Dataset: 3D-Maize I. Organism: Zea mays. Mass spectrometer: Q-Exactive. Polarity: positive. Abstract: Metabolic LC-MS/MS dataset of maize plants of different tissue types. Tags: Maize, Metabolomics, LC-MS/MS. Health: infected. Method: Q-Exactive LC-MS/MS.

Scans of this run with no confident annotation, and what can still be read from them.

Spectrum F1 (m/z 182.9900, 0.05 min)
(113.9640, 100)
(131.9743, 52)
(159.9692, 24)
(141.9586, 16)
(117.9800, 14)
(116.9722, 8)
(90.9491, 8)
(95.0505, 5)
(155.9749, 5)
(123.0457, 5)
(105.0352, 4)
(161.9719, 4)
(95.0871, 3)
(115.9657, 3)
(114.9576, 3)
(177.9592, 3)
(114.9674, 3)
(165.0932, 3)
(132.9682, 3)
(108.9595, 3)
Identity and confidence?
Reads as inorganic or metal-containing ion.

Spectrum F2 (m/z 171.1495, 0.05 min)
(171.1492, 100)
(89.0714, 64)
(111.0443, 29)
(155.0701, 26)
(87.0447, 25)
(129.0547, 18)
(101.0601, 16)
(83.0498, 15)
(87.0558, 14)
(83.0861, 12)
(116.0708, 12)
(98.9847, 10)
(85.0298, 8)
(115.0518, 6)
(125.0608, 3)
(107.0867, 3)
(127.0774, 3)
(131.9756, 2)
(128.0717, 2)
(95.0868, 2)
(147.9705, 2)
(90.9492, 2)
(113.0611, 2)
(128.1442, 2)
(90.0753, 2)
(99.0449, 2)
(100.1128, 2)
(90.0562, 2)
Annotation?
Tentative composition C9H19N2O+.

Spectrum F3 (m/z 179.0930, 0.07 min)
(137.0822, 100) (C6H9N4+ (loss of C2H2O))
(150.0549, 39)
(95.0608, 25) (C5H7N2+ (loss of C3H4N2O))
(165.0422, 22)
(138.0552, 14)
(179.0951, 13) (precursor)
(138.0859, 8)
(151.0586, 8)
(95.0501, 7) (C6H7O+ (loss of C2H4N4))
(152.0725, 6)
(111.9699, 6)
(100.0408, 6)
(95.0868, 4)
(120.0564, 3)
(125.0603, 3)
(129.9801, 2)
(110.0727, 2)
(116.0355, 2)
(122.0614, 2)
What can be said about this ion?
Tentative composition C8H11N4O+.

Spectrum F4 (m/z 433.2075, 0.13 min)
(155.0703, 100) (C8H11O3+)
(433.2068, 38) (precursor)
(173.0809, 22) (C8H13O4+)
(217.1069, 15) (C10H17O5+)
(111.0444, 14) (C6H7O2+)
(156.0737, 11)
(389.1799, 9) (C18H29O9+ (loss of C2H4O))
(83.0498, 6) (C5H7O+)
(129.0549, 4) (C6H9O3+)
(127.0758, 4) (C7H11O2+)
(390.1847, 2)
(174.0844, 2)
(261.1332, 2)
(345.1566, 2)
(83.0862, 2)
Best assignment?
[M+H]+ of C20H32O10; best candidate, uncertain: 1,4,7,14,17,20-hexaoxacyclohexacosane-8,13,21,26-tetrone, O=C1CCCCC(=O)OCCOCCOC(=O)CCCCC(=O)OCCOCCO1. Likely class: Carboxylic acids and derivatives.
Chance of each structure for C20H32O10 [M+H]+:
- 1,4,7,14,17,20-hexaoxacyclohexacosane-8,13,21,26-tetrone, O=C1CCCCC(=O)OCCOCCOC(=O)CCCCC(=O)OCCOCCO1 (67%)
- not listed (33%)

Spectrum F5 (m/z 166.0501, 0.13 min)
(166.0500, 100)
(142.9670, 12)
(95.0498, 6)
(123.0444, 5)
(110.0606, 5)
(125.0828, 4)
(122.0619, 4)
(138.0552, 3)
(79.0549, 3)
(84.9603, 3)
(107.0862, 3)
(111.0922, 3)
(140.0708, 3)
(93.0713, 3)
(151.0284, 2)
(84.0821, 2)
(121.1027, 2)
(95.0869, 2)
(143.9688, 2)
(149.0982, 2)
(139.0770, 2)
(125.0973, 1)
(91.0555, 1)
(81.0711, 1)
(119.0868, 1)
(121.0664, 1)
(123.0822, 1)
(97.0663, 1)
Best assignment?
Tentative composition C8H8NO3+. A better scan would help confirm this.

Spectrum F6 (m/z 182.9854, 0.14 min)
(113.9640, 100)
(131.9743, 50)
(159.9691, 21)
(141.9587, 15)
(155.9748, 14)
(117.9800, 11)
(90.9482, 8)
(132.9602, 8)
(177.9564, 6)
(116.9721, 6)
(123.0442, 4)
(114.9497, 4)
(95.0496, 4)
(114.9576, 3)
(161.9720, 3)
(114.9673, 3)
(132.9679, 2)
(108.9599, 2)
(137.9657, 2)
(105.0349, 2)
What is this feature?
Reads as inorganic or metal-containing ion.

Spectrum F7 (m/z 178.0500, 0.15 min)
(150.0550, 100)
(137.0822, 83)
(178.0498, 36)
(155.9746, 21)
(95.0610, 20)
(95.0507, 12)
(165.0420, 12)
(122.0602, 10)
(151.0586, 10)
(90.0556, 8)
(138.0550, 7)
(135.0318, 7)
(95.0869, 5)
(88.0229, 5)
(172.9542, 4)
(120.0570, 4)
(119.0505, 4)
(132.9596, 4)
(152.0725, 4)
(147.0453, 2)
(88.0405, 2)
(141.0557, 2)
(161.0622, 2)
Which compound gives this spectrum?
Tentative composition C9H8NO3+.

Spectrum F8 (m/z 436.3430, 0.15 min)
(149.0234, 100) (C8H5O3+)
(167.0365, 23)
(150.0284, 16)
(330.4001, 5)
(396.9425, 4)
(248.7982, 4)
(217.1958, 4) (C16H25+)
(91.9497, 4)
Which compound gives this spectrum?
Likely formula C26H42O4 ([M+NH4]+, ion C26H46NO4+). Likely class: Benzene and substituted derivatives.
Chance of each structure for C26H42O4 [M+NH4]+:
- Dinonyl phthalate, CCCCCCCCCOC(=O)c1ccccc1C(=O)OCCCCCCCCC (10%)
- dinonan-2-yl benzene-1,3-dicarboxylate, CCCCCCCC(C)OC(=O)c1cccc(C(=O)OC(C)CCCCCCC)c1 (3%)
- Di(2,6-dimethyl-4-heptyl) phthalate, CC(C)CC(CC(C)C)OC(=O)c1ccccc1C(=O)OC(CC(C)C)CC(C)C (3%)
- not listed (84%)

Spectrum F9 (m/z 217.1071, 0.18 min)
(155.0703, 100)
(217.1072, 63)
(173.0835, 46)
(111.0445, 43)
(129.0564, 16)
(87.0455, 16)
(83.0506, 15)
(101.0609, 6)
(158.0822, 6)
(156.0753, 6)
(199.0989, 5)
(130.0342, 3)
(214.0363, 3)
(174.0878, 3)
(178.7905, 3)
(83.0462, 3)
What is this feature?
Tentative composition C9H14N4NaO+. A better scan would help confirm this.

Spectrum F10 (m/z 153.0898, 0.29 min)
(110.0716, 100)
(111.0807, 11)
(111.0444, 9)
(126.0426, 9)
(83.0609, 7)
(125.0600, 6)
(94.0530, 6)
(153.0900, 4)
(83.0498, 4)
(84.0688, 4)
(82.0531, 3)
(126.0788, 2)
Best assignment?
Likely formula C9H12O2 ([M+H]+, ion C9H13O2+).

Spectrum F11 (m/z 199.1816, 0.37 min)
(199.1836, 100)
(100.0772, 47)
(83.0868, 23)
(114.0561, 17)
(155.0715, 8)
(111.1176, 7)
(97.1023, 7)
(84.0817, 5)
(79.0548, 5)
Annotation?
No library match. No formula scored well. Small ions: 111.1176 C8H15+.

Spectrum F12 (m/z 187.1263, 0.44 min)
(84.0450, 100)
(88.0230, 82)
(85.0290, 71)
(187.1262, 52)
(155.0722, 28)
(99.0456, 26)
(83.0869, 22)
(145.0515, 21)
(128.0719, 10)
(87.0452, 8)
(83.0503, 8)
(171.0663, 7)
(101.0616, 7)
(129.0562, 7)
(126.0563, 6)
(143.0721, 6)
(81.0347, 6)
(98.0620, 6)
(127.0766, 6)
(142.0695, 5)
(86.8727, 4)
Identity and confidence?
Tentative composition C9H19N2S+. The call may need more than this one scan. Some main peaks are unassigned, so the spectrum may be mixed.

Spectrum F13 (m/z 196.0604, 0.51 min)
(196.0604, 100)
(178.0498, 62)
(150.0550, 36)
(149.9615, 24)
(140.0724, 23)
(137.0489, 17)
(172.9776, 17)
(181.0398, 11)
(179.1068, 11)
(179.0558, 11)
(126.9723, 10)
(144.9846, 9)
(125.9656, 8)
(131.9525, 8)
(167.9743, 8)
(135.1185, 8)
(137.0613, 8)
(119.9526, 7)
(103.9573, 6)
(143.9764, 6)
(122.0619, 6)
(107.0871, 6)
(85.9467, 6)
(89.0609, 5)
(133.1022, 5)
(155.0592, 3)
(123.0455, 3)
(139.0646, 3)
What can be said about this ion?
Likely formula C9H9NO4 ([M+H]+, ion C9H10NO4+).

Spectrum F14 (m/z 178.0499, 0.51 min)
(150.0550, 100) (C8H8NO2+ (loss of CO))
(178.0498, 35) (precursor)
(160.0757, 26)
(155.9747, 19)
(119.0494, 15) (C8H7O+ (loss of CHNO2))
(165.0444, 15)
(122.0617, 12)
(95.0497, 11) (C6H7O+ (loss of C3HNO2))
(151.0603, 10)
(145.0306, 8)
(135.0331, 8)
(111.0092, 8)
(147.0460, 8)
(131.9760, 7)
(133.9747, 7)
(139.0039, 6)
(88.0227, 6)
(113.9647, 5)
(138.0559, 3)
(141.9608, 3)
(132.9601, 3)
(91.0551, 3)
(161.0811, 3)
(90.9490, 3)
(132.0821, 3)
(119.0427, 3)
(142.9684, 3)
(145.0198, 2)
Annotation?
Likely formula C9H7NO3 ([M+H]+, ion C9H8NO3+).
Chance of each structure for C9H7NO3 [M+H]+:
- 5-Methoxyisatin, COc1ccc2c(c1)C(=O)C(=O)N2 (22%)
- not listed (78%)

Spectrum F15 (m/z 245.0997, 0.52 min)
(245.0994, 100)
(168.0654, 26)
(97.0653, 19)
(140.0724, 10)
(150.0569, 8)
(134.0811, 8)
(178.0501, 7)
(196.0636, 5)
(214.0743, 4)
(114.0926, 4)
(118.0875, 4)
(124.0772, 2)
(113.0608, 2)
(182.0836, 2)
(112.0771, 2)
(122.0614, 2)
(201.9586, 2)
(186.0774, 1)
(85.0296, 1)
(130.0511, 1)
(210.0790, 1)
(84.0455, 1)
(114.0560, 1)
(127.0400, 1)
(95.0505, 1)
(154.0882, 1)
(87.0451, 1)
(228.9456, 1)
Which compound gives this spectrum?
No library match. No formula scored well. Small ions: 134.0811 C5H12NO3+.

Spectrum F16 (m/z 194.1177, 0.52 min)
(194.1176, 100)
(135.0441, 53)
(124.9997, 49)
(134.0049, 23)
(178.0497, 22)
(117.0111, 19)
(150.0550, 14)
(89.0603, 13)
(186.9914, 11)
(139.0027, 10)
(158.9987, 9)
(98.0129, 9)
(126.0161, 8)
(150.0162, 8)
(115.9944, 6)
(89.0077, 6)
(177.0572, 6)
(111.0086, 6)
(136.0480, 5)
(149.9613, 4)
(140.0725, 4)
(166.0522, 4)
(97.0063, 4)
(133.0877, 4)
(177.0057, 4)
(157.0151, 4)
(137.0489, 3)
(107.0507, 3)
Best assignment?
Likely formula C11H15NO2 ([M+H]+, ion C11H16NO2+).

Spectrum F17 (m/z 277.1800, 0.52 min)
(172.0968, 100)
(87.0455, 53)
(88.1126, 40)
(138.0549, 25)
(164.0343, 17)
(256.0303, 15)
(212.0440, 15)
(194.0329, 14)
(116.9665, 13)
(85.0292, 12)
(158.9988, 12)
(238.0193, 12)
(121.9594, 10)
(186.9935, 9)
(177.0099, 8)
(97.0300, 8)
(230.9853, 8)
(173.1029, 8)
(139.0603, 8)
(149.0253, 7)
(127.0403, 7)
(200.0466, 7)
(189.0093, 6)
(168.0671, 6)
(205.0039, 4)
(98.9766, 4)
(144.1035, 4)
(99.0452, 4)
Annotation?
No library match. No formula scored well. Small ions: 88.1126 C5H14N+, 85.0292 C4H5O2+.

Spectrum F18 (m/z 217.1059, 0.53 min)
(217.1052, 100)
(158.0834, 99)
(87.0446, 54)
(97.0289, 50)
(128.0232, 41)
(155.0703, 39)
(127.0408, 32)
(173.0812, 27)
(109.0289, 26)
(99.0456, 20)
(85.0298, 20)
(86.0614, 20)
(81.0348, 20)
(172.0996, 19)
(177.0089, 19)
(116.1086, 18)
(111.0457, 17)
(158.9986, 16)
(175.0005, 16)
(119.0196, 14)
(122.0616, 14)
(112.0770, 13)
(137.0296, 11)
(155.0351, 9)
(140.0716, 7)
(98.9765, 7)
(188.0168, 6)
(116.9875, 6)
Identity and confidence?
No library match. No formula scored well. Small ions: 155.0703 C8H11O3+, 97.0289 C5H5O2+, 87.0446 C4H7O2+.

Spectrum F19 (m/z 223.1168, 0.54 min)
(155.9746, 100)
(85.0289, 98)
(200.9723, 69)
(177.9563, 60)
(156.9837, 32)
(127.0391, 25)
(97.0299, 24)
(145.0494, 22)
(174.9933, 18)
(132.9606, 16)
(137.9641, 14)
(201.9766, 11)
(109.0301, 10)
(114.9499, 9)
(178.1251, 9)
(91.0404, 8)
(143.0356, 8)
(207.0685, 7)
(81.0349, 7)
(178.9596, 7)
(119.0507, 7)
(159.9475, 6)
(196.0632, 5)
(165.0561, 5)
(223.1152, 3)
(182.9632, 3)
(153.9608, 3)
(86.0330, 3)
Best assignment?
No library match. No formula scored well.
